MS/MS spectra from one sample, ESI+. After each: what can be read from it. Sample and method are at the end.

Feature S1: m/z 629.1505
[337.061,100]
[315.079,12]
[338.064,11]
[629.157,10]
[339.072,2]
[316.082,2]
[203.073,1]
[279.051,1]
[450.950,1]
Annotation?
Formula candidates: C30H29O15+ (90% of fragment height). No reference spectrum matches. Elutes at 0.3 min.

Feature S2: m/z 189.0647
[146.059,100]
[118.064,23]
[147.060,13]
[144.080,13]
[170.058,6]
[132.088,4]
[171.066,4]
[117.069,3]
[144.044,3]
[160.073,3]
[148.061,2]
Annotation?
C10H9N2O2+; most likely C10H8N2O2 as [M+H]+. No structure assigned. Elutes at 1.5 min.
Candidates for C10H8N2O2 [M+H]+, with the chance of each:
  1,2-bis(isocyanatomethyl)benzene, O=C=NCc1ccccc1CN=C=O (0.21)
  1,3-bis(isocyanatomethyl)benzene, O=C=NCc1cccc(CN=C=O)c1 (0.14)
  other (0.65)
Assigned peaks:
  146.059 C9H8NO+ (HNCO lost)
  118.064 C8H8N+ (C2HNO2 lost)

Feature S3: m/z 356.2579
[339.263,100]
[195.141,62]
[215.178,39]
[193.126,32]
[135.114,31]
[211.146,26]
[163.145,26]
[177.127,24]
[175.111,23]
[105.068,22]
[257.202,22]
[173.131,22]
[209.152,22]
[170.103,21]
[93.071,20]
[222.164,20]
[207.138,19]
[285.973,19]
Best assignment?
Fragments with one fitting formula: 93.071 C7H9+. No formula scored well. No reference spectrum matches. Elutes at 4.1 min.

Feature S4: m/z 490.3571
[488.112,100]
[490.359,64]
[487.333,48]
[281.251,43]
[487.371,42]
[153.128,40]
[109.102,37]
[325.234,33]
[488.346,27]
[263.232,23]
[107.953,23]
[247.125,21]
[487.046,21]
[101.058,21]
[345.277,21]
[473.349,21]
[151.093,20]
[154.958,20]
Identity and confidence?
Fragments with one fitting formula: 109.102 C8H13+. No formula scored well. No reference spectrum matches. Elutes at 5.1 min.

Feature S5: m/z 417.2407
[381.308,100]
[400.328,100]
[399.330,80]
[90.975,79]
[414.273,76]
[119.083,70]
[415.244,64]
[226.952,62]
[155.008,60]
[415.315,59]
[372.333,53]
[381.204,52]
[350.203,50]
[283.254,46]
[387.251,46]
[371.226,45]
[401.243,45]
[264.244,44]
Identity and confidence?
Tentative composition C21H38O6P+. This ion alone may not settle the call. Elutes at 4.6 min.

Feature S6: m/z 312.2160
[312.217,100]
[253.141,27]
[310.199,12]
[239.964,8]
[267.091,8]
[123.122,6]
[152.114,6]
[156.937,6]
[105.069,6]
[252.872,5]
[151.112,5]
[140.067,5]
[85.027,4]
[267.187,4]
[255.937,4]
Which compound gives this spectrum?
Tentative composition C17H30NO4+. Elutes at 3.0 min.

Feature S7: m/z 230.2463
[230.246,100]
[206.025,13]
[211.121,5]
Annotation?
Tentative composition C14H32NO+. This scan alone may not settle the call. Elutes at 3.7 min.

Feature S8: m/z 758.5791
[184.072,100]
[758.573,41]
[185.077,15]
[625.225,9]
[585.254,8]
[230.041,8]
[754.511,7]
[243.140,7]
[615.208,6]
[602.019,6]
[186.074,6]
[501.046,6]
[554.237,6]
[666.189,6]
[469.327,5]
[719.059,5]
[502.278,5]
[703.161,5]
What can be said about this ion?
C42H81NO8P+; most likely C42H80NO8P as [M+H]+. No structure assigned. This scan alone may not settle the call. Elutes at 5.2 min.
Assigned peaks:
  758.573 C42H81NO8P+ (precursor)
  469.327 C23H50O7P+
  243.140 C16H19O2+
  230.041 C5H13NO7P+
  184.072 C5H15NO4P+

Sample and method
Species: Homo sapiens
Instrument: maXis
Preparation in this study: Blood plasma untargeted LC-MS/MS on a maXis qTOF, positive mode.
Run details: material: blood plasma; clinical group: before antibiotics; method: LC-MS/MS positive mode maXis; time: 360 min after dosing; treatment: probe drugs (omeprazole, dextromethorphan, caffeine, midazolam)
Dataset: INN - Drug Metabolism Blood
Tags: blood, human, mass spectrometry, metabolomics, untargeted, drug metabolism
